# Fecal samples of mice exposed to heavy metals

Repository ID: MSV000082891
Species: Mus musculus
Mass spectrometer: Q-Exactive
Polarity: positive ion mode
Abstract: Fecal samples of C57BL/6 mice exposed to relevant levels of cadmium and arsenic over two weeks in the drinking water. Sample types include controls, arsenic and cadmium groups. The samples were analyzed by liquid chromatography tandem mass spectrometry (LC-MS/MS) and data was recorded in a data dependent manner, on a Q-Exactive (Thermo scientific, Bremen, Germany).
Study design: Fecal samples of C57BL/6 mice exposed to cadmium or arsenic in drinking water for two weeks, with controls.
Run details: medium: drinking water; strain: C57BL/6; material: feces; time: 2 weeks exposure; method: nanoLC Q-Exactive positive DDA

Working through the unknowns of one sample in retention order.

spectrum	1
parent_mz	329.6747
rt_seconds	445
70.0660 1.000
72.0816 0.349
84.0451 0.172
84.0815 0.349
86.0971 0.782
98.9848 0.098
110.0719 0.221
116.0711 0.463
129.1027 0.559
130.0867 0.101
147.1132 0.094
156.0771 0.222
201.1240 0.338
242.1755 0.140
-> Low-mass fragments fit 116.0711 C5H10NO2+, 110.0719 C5H8N3+, 86.0971 C5H12N+, 84.0815 C5H10N+, 84.0451 C4H6NO+, 72.0816 C4H10N+, 70.0660 C4H8N+.

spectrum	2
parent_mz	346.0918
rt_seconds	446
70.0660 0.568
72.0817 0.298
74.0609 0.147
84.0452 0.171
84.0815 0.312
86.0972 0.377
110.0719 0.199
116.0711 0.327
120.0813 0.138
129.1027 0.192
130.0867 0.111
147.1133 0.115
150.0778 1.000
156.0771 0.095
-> Low-mass fragments fit 156.0771 C6H10N3O2+, 147.1133 C6H15N2O2+, 120.0813 C8H10N+, 116.0711 C5H10NO2+, 86.0972 C5H12N+, 84.0815 C5H10N+, 84.0452 C4H6NO+, 74.0609 C3H8NO+, 72.0817 C4H10N+, 70.0660 C4H8N+. Candidate ion formulas, none certain: C11H17N5O6P+ 0.32.

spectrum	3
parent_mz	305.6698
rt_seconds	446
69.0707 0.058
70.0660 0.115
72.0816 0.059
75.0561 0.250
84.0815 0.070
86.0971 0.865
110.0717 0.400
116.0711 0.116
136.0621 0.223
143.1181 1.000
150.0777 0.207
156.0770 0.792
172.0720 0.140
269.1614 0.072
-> Low-mass fragments fit 86.0971 C5H12N+, 84.0815 C5H10N+, 75.0561 C2H7N2O+, 72.0816 C4H10N+, 70.0660 C4H8N+, 69.0707 C5H9+.

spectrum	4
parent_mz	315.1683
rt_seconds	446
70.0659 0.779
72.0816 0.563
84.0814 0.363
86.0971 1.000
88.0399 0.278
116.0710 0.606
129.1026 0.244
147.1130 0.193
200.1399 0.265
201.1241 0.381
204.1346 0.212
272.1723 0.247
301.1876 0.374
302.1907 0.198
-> Low-mass fragments fit 147.1130 C6H15N2O2+, 116.0710 C5H10NO2+, 88.0399 C3H6NO2+, 86.0971 C5H12N+, 84.0814 C5H10N+, 72.0816 C4H10N+, 70.0659 C4H8N+.

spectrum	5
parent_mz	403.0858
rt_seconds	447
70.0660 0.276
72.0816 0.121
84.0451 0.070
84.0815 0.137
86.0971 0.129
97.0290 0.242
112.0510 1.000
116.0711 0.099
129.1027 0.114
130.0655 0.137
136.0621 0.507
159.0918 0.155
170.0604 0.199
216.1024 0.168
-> Low-mass fragments fit 159.0918 C10H11N2+, 130.0655 C9H8N+, 116.0711 C5H10NO2+, 112.0510 C4H6N3O+, 97.0290 C5H5O2+, 86.0971 C5H12N+, 84.0815 C5H10N+, 84.0451 C4H6NO+, 72.0816 C4H10N+, 70.0660 C4H8N+.

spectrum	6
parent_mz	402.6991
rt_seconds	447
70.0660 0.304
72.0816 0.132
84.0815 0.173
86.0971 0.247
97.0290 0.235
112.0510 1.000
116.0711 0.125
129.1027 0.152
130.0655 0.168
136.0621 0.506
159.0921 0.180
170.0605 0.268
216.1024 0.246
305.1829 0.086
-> Low-mass fragments fit 159.0921 C10H11N2+, 130.0655 C9H8N+, 116.0711 C5H10NO2+, 112.0510 C4H6N3O+, 97.0290 C5H5O2+, 86.0971 C5H12N+, 84.0815 C5H10N+, 72.0816 C4H10N+, 70.0660 C4H8N+.

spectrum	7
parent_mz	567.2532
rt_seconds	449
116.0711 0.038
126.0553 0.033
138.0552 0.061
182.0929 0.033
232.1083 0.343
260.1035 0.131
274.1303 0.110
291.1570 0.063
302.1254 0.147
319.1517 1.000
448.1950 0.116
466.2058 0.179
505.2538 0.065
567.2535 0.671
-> Candidate ion formulas, none certain: C22H39N4O13+ 0.33; C23H43N4O8S2+ 0.16.

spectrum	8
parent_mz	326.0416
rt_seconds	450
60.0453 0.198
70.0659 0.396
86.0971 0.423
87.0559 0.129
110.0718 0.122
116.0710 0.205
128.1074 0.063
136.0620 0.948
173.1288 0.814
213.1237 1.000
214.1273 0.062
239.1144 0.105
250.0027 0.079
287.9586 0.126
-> Low-mass fragments fit 116.0710 C5H10NO2+, 110.0718 C5H8N3+, 87.0559 C3H7N2O+, 86.0971 C5H12N+, 70.0659 C4H8N+, 60.0453 C2H6NO+.

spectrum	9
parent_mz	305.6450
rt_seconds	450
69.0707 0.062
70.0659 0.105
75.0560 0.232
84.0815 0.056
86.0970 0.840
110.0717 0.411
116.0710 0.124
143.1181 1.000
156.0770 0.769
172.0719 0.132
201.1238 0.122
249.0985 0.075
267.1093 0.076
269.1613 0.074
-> Low-mass fragments fit 86.0970 C5H12N+, 84.0815 C5H10N+, 75.0560 C2H7N2O+, 70.0659 C4H8N+, 69.0707 C5H9+.

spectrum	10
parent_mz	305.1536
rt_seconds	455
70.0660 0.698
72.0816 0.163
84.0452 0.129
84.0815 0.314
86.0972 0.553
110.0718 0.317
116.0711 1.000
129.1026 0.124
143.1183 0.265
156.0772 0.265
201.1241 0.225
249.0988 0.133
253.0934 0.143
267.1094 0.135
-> Low-mass fragments fit 116.0711 C5H10NO2+, 110.0718 C5H8N3+, 86.0972 C5H12N+, 84.0815 C5H10N+, 84.0452 C4H6NO+, 72.0816 C4H10N+, 70.0660 C4H8N+. Candidate ion formulas, none certain: C13H25N2O4S+ 0.12.

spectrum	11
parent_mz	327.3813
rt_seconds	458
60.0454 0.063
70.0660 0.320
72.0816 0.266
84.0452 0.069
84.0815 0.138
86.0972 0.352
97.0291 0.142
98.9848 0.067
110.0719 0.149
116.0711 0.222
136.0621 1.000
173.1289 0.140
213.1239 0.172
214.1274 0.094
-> Low-mass fragments fit 116.0711 C5H10NO2+, 110.0719 C5H8N3+, 97.0291 C5H5O2+, 86.0972 C5H12N+, 84.0815 C5H10N+, 84.0452 C4H6NO+, 72.0816 C4H10N+, 70.0660 C4H8N+, 60.0454 C2H6NO+.

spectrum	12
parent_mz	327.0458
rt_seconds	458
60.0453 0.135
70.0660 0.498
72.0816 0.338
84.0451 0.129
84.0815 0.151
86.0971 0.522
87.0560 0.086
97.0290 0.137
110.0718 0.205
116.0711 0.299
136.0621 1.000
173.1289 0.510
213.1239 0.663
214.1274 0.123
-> Low-mass fragments fit 116.0711 C5H10NO2+, 110.0718 C5H8N3+, 97.0290 C5H5O2+, 87.0560 C3H7N2O+, 86.0971 C5H12N+, 84.0815 C5H10N+, 84.0451 C4H6NO+, 72.0816 C4H10N+, 70.0660 C4H8N+, 60.0453 C2H6NO+.

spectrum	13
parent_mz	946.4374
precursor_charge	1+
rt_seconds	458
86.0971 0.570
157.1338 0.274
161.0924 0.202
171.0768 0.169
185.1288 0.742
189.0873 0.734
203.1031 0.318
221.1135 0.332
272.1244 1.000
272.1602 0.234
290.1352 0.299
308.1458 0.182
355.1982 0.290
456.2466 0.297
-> Low-mass fragments fit 171.0768 C7H11N2O3+, 161.0924 C6H13N2O3+, 86.0971 C5H12N+.

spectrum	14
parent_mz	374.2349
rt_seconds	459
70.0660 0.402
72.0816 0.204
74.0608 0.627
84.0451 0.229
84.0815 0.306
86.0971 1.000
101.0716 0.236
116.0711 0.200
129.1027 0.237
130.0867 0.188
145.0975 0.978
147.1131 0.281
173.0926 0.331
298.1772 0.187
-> Low-mass fragments fit 173.0926 C7H13N2O3+, 147.1131 C6H15N2O2+, 145.0975 C6H13N2O2+, 116.0711 C5H10NO2+, 101.0716 C4H9N2O+, 86.0971 C5H12N+, 84.0815 C5H10N+, 84.0451 C4H6NO+, 74.0608 C3H8NO+, 72.0816 C4H10N+, 70.0660 C4H8N+.

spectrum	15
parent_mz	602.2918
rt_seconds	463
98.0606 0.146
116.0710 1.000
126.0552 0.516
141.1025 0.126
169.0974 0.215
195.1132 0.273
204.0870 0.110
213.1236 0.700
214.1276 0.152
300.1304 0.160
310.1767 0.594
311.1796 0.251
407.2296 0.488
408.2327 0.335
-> Low-mass fragments fit 116.0710 C5H10NO2+, 98.0606 C5H8NO+.

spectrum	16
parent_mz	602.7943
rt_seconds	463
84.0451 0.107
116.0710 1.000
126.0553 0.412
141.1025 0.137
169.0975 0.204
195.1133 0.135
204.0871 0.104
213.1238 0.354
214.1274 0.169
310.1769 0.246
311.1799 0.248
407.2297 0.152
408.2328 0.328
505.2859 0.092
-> Low-mass fragments fit 116.0710 C5H10NO2+, 84.0451 C4H6NO+.

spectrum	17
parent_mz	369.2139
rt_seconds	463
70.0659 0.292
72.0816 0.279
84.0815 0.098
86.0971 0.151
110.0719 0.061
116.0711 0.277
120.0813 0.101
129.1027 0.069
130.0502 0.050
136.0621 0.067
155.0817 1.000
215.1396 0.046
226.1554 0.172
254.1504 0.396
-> Likely formula C17H28N4O5 ([M+H]+, ion C17H29N4O5+). Class: Polypeptides.
Annotated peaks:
  70.0659 C4H8N+
  72.0816 C4H10N+
  84.0815 C5H10N+
  86.0971 C5H12N+
  110.0719 C5H8N3+
  116.0711 C5H10NO2+
  120.0813 C8H10N+
  129.1027 C6H13N2O+
  130.0502 C5H8NO3+
  155.0817 C7H11N2O2+
  215.1396 C10H19N2O3+
  226.1554 C11H20N3O2+
  254.1504 C12H20N3O3+
Structure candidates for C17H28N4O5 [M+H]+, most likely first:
  0.08 CC(C)C(NC(=O)C1CCCN1C(=O)CN)C(=O)N1CCCC1C(=O)O (in silico)
  0.07 CC(C)C(NC(=O)CNC(=O)C1CCCN1)C(=O)N1CCCC1C(=O)O (in silico)
  0.85 not listed

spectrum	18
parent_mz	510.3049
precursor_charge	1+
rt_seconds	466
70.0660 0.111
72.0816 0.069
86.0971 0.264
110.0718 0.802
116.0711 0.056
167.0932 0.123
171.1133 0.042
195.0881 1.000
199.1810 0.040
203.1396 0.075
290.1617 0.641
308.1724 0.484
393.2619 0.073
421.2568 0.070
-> Tentative composition C23H40N7O6+. Class: Polypeptides.
Annotated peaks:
  70.0660 C4H8N+
  72.0816 C4H10N+
  86.0971 C5H12N+
  110.0718 C5H8N3+
  116.0711 C5H10NO2+
  167.0932 C7H11N4O+
  171.1133 C8H15N2O2+
  199.1810 C11H23N2O+
  203.1396 C9H19N2O3+
  308.1724 C14H22N5O3+
  393.2619 C19H33N6O3+
  421.2568 C20H33N6O4+ loss of C3H7NO2

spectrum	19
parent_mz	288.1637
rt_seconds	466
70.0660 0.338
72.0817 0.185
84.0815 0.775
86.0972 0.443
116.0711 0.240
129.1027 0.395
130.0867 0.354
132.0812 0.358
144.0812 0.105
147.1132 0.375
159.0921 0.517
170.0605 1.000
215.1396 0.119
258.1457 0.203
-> Low-mass fragments fit 147.1132 C6H15N2O2+, 116.0711 C5H10NO2+, 86.0972 C5H12N+, 84.0815 C5H10N+, 72.0817 C4H10N+, 70.0660 C4H8N+.

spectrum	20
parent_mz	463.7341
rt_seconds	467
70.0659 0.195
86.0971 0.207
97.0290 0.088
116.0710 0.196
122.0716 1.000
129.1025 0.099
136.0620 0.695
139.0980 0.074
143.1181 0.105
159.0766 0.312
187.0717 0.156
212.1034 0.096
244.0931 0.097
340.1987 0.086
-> Low-mass fragments fit 159.0766 C6H11N2O3+, 139.0980 C6H11N4+, 122.0716 C6H8N3+, 116.0710 C5H10NO2+, 97.0290 C5H5O2+, 86.0971 C5H12N+, 70.0659 C4H8N+.

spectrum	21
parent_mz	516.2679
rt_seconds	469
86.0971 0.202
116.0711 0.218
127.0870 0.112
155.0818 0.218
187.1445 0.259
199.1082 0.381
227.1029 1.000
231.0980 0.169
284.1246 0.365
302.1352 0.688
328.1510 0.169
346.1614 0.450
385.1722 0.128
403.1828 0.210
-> Low-mass fragments fit 116.0711 C5H10NO2+, 86.0971 C5H12N+.

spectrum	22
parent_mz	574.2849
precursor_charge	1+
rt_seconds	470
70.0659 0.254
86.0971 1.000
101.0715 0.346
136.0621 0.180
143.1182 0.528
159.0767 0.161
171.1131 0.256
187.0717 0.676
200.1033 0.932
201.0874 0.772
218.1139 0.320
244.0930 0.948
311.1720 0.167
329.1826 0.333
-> Low-mass fragments fit 159.0767 C6H11N2O3+, 101.0715 C4H9N2O+, 86.0971 C5H12N+, 70.0659 C4H8N+.

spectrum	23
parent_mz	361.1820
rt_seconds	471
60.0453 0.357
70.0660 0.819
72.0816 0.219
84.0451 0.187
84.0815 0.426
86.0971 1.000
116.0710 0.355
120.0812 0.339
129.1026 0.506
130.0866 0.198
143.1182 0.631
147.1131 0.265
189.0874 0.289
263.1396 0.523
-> Low-mass fragments fit 147.1131 C6H15N2O2+, 120.0812 C8H10N+, 116.0710 C5H10NO2+, 86.0971 C5H12N+, 84.0815 C5H10N+, 84.0451 C4H6NO+, 72.0816 C4H10N+, 70.0660 C4H8N+, 60.0453 C2H6NO+.

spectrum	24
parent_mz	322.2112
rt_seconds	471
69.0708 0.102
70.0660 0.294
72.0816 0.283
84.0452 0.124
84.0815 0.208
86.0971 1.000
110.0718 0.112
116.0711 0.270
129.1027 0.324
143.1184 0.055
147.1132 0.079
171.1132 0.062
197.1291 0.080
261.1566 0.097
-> Low-mass fragments fit 147.1132 C6H15N2O2+, 116.0711 C5H10NO2+, 110.0718 C5H8N3+, 86.0971 C5H12N+, 84.0815 C5H10N+, 84.0452 C4H6NO+, 72.0816 C4H10N+, 70.0660 C4H8N+, 69.0708 C5H9+. Candidate ion formulas, none certain: C17H28N3O3+ 0.09.

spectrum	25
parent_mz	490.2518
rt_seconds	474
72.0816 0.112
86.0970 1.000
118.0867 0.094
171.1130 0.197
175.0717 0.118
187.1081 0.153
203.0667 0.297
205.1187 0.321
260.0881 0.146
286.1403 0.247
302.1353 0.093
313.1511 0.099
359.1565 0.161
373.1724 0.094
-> Low-mass fragments fit 118.0867 C5H12NO2+, 86.0970 C5H12N+, 72.0816 C4H10N+.

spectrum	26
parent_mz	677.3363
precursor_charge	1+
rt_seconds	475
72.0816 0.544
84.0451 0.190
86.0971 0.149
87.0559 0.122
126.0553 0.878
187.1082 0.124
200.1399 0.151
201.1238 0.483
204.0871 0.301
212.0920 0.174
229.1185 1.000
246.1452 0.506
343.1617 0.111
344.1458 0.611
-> Low-mass fragments fit 87.0559 C3H7N2O+, 86.0971 C5H12N+, 84.0451 C4H6NO+, 72.0816 C4H10N+.

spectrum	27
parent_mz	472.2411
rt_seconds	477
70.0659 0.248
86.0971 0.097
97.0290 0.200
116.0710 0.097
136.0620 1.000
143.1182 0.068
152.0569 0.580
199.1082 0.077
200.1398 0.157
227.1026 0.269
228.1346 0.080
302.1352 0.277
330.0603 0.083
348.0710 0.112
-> Likely formula C20H33N5O8 ([M+H]+, ion C20H34N5O8+). A better scan would help confirm this.
Annotated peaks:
  70.0659 C4H8N+
  86.0971 C5H12N+
  97.0290 C5H5O2+
  116.0710 C5H10NO2+
  143.1182 C7H15N2O+
  199.1082 C9H15N2O3+
  200.1398 C9H18N3O2+
  228.1346 C10H18N3O3+
  302.1352 C12H20N3O6+
Structure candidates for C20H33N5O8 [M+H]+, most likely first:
  0.14 CC(C)C(NC(=O)C(N)CCC(N)=O)C(=O)NC(CCC(=O)O)C(=O)N1CCCC1C(=O)O (in silico)
  0.86 not listed

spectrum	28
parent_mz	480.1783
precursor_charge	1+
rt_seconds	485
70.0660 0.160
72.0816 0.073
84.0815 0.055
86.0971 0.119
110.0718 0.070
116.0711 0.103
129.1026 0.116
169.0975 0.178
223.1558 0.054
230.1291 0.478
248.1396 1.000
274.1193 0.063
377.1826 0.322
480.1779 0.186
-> Low-mass fragments fit 116.0711 C5H10NO2+, 110.0718 C5H8N3+, 86.0971 C5H12N+, 84.0815 C5H10N+, 72.0816 C4H10N+, 70.0660 C4H8N+.

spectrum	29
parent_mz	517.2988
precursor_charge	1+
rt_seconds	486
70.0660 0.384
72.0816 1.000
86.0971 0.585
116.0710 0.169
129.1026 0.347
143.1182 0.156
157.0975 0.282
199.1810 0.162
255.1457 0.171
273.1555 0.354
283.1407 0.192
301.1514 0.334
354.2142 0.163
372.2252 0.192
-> Tentative composition C22H41N6O8+.
Annotated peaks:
  70.0660 C4H8N+
  72.0816 C4H10N+
  86.0971 C5H12N+
  116.0710 C5H10NO2+
  129.1026 C6H13N2O+
  143.1182 C7H15N2O+
  157.0975 C7H13N2O2+
  199.1810 C11H23N2O+
  301.1514 C12H21N4O5+
  372.2252 C16H30N5O5+
